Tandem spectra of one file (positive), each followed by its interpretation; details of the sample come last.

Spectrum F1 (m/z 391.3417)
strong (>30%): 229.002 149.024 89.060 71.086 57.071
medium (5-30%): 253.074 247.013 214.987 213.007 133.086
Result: C22H47O5+; most likely C22H46O5 as [M+H]+. No structure assigned. tR 37.5 min.

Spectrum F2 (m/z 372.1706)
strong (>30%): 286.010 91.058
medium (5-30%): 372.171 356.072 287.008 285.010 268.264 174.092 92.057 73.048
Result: No annotation. tR 37.5 min.

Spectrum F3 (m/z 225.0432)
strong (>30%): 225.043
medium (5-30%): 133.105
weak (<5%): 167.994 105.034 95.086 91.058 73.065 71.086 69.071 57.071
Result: Small ions: 73.065 C4H9O+, 71.086 C5H11+, 69.071 C5H9+, 57.071 C4H9+. tR 37.5 min.

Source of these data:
Source given for the study: environmental samples
Run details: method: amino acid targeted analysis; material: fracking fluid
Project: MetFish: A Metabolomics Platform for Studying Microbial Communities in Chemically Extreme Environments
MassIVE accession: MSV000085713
